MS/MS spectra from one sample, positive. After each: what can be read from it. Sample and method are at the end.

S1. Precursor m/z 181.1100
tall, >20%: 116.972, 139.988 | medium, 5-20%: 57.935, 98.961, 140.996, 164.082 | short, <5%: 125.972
Ion formula probably C8H13N4O+. The call may need more than this one scan. Some main peaks are unassigned, so the spectrum may be mixed. tR 410 s.

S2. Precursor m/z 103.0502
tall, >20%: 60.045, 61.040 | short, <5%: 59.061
[M+H]+ of C3H6N2O2, probably Acetylurea, CC(=O)NC(N)=O. tR 401 s.
Peak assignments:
59.061 = C2H7N2+ (loss of CO2)
60.045 = C2H6NO+ (loss of HNCO)
Structure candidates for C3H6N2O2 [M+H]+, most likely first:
Acetylurea, CC(=O)NC(N)=O, p=0.80
not listed, p=0.20

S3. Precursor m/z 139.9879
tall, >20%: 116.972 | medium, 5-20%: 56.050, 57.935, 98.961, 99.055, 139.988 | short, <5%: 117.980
Likely inorganic or metal-containing ion. This scan alone may not settle the call. tR 402 s.

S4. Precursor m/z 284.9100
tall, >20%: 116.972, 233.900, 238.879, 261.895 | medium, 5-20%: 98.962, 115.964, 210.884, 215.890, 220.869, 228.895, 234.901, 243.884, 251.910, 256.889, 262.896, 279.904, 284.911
Likely inorganic or metal-containing ion. tR 413 s.

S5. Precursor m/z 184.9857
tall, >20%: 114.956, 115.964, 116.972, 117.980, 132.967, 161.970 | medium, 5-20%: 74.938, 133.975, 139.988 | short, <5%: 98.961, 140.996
Likely inorganic or metal-containing ion. tR 398 s.

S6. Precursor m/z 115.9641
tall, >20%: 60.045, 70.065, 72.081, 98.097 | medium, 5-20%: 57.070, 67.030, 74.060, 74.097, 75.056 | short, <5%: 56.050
No confident formula. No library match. tR 411 s.

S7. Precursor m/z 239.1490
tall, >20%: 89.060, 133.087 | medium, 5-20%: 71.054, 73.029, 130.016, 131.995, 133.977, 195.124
[M+H]+ of C10H22O6, probably pentaethylene glycol, OCCOCCOCCOCCOCCO. Class: Organooxygen compounds. tR 401 s.
Peak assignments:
73.029 = C3H5O2+
89.060 = C4H9O2+ (piece *CCOCCO)
133.087 = C6H13O3+ (piece *CCOCCOCCO)
195.124 = C8H19O5+ (loss of C2H4O)
Structure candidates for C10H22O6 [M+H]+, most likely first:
pentaethylene glycol, OCCOCCOCCOCCOCCO, p=0.85
not listed, p=0.15

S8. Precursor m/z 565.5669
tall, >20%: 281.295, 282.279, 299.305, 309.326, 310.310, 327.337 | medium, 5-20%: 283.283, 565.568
Likely N-[2-(hexadecanoylamino)ethyl]octadecanamide, CCCCCCCCCCCCCCCCCC(=O)NCCNC(=O)CCCCCCCCCCCCCCC or a close isomer (C36H72N2O2, [M+H]+). Class: Fatty Acyls. tR 410 s.
Peak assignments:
281.295 = C18H37N2+
282.279 = C18H36NO+
299.305 = C18H39N2O+
309.326 = C20H41N2+
310.310 = C20H40NO+
327.337 = C20H43N2O+
565.568 = precursor
Structure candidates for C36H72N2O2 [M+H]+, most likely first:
N-[2-(hexadecanoylamino)ethyl]octadecanamide, CCCCCCCCCCCCCCCCCC(=O)NCCNC(=O)CCCCCCCCCCCCCCC, p=0.73
not listed, p=0.27

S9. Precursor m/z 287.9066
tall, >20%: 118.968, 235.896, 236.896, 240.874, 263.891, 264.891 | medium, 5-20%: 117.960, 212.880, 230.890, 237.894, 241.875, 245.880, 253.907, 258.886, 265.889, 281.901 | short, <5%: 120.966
Likely inorganic or metal-containing ion. tR 409 s.

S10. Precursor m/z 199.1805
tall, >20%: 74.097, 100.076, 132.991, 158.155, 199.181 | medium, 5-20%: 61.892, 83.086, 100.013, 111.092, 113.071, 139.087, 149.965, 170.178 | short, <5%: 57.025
Ion C11H23N2O+, likely [M+H]+ of C11H22N2O; structure open. tR 414 s.
Peak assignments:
74.097 = C4H12N+
83.086 = C6H11+
100.076 = C5H10NO+ (loss of C6H13N)
111.092 = C6H11N2+ (loss of C5H12O)
113.071 = C5H9N2O+ (loss of C6H14)
158.155 = C9H20NO+ (loss of C2H3N)
199.181 = precursor
Structure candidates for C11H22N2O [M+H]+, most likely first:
3-cyclohexyl-1,1-diethylurea, CCN(CC)C(=O)NC1CCCCC1, p=0.36
not listed, p=0.64

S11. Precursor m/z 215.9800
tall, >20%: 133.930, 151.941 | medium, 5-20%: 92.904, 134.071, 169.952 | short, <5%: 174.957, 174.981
Likely inorganic or metal-containing ion. tR 400 s.

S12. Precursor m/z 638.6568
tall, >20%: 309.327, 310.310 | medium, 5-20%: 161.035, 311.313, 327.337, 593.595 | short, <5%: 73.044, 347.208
Tentative formulas, best first: C40H84N3O2+ (score 0.09, explains 77%). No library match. tR 397 s.

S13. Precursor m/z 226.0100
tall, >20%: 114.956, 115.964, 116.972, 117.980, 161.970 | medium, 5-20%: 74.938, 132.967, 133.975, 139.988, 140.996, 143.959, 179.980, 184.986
Likely inorganic or metal-containing ion. tR 405 s.

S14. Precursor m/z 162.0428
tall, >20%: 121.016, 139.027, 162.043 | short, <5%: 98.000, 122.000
Likely calcium adduct ion: CaC2H10N4O2+. tR 404 s.

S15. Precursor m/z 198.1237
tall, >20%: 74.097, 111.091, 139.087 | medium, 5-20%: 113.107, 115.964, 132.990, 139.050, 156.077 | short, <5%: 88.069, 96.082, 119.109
Ion formula probably C9H16N3O2+. tR 415 s.
Peak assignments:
74.097 = C4H12N+
96.082 = C6H10N+
111.091 = C6H11N2+ (loss of C3H5NO2)
113.107 = C6H13N2+ (loss of C3H3NO2)
139.050 = C6H7N2O2+ (loss of C3H9N)
139.087 = C7H11N2O+ (loss of C2H5NO)
156.077 = C6H10N3O2+ (loss of C3H6)

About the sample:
Mass spectrometer: Q Exactive
Study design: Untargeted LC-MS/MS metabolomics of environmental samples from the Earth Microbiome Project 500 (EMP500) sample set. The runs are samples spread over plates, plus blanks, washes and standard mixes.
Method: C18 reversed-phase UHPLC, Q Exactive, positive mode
Run type: blank
Dataset: EMP 500 Metabolomics
